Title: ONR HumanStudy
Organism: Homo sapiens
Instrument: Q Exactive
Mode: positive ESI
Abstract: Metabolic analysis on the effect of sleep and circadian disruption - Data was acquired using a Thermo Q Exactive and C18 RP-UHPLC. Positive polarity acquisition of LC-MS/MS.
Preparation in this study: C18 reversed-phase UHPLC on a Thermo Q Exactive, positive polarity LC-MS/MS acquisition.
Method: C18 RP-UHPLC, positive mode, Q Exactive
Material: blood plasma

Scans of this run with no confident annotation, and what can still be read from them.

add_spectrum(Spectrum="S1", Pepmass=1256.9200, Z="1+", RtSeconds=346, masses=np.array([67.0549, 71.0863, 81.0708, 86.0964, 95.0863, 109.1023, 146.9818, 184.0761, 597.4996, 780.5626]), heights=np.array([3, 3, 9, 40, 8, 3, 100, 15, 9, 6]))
Fragments with one fitting formula: 95.0863 C7H11+, 86.0964 C5H12N+, 81.0708 C6H9+.

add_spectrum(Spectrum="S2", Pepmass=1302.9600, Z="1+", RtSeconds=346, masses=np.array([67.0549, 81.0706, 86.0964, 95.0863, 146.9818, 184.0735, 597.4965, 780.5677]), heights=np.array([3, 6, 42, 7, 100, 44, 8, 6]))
Fragments with one fitting formula: 95.0863 C7H11+, 86.0964 C5H12N+, 81.0706 C6H9+.

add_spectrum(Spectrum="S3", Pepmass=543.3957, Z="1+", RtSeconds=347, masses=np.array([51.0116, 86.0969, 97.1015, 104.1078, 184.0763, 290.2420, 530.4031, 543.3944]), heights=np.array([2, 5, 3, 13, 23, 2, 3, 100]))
Fragments with one fitting formula: 104.1078 C5H14NO+, 97.1015 C7H13+, 86.0969 C5H12N+. Often a marker: 104.1078 (choline), 86.0969 (leucine or isoleucine immonium); isomers are possible.

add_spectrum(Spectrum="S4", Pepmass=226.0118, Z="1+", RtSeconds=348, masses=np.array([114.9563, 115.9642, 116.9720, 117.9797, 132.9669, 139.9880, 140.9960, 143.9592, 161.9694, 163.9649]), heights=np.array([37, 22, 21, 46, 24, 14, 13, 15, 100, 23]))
Likely inorganic or metal-containing ion.

add_spectrum(Spectrum="S5", Pepmass=617.4700, Z="1+", RtSeconds=348, masses=np.array([73.0285, 89.0603, 91.9284, 95.0863, 264.2718, 337.2345, 338.2427, 339.2500, 340.2602, 617.4742]), heights=np.array([8, 1, 1, 1, 5, 9, 2, 26, 4, 100]), ion=["C3H5O2+", "", "", "C7H11+", "", "C18H34NaO4+", "", "C18H36NaO4+", "", "C36H66NaO6+ precursor"])
Tentative composition C36H66NaO6+.

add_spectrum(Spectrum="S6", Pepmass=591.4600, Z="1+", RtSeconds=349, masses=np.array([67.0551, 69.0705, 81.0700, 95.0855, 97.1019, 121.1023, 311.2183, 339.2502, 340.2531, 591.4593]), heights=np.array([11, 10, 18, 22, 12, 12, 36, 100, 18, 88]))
Tentative composition C36H63O6+. A better scan would help confirm this.

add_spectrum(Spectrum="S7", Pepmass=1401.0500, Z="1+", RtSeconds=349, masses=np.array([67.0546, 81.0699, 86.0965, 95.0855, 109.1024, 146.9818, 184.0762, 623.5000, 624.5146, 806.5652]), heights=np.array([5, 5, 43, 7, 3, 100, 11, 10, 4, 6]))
Fragments with one fitting formula: 95.0855 C7H11+, 86.0965 C5H12N+, 81.0699 C6H9+.

add_spectrum(Spectrum="S8", Pepmass=298.3092, Z="1+", RtSeconds=349, masses=np.array([57.0703, 69.0701, 71.0858, 81.0698, 83.0856, 95.0854, 97.1021, 256.2628, 257.2661, 298.3096]), heights=np.array([14, 16, 13, 13, 17, 18, 14, 29, 19, 100]), ion=["C4H9+", "C5H9+", "C5H11+", "C6H9+", "C6H11+", "C7H11+", "C7H13+", "C16H34NO+ (loss of C3H6)", "", "C19H40NO+ precursor"])
C19H40NO+; most likely C19H39NO as [M+H]+. No structure assigned.

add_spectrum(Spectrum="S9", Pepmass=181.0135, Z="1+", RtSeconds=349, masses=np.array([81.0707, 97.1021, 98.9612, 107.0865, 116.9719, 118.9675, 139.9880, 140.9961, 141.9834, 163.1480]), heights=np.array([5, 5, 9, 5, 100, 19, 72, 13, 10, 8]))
Likely inorganic or metal-containing ion.

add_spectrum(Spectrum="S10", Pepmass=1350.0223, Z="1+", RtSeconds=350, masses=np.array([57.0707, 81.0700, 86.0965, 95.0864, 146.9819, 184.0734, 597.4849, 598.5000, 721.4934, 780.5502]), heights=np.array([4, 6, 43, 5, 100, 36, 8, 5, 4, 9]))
Fragments with one fitting formula: 95.0864 C7H11+, 86.0965 C5H12N+, 81.0700 C6H9+.

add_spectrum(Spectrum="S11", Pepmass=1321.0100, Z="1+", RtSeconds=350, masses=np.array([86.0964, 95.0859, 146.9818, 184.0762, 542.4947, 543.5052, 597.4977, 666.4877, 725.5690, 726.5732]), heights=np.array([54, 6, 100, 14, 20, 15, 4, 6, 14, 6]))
Fragments with one fitting formula: 95.0859 C7H11+, 86.0964 C5H12N+.

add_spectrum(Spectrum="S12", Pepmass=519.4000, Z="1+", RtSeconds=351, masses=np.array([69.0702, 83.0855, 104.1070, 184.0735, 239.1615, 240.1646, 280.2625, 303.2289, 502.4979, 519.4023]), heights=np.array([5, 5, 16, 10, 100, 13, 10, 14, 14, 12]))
Ranked ion formulas (unconfirmed): C27H55N2O7+ (81% of fragment height). Fragments with one fitting formula: 104.1070 C5H14NO+, 83.0855 C6H11+, 69.0702 C5H9+. Often a marker: 104.1070 (choline); isomers are possible.

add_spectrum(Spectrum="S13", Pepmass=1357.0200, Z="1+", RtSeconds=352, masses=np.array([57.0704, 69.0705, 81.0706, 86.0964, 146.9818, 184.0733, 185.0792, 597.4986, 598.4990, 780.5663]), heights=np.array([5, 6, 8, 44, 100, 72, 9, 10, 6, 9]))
Fragments with one fitting formula: 86.0964 C5H12N+, 81.0706 C6H9+, 69.0705 C5H9+, 57.0704 C4H9+.

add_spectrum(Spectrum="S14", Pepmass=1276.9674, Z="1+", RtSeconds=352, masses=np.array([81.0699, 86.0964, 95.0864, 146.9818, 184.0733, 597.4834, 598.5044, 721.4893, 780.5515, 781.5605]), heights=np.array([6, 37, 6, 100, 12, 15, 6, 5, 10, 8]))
Fragments with one fitting formula: 95.0864 C7H11+, 86.0964 C5H12N+, 81.0699 C6H9+.

add_spectrum(Spectrum="S15", Pepmass=818.5870, Z="1+", RtSeconds=354, masses=np.array([57.0707, 71.0862, 86.0964, 124.9998, 146.9818, 184.0504, 184.0734, 185.0771, 635.5188]), heights=np.array([3, 4, 30, 5, 30, 3, 100, 5, 3]), ion=["", "C5H11+", "C5H12N+", "C2H6O4P+", "", "", "C5H15NO4P+", "", ""])
A weak lead: PC 36:2;O2, C44H84NO10P, [M+H]+. A better scan would help confirm this.
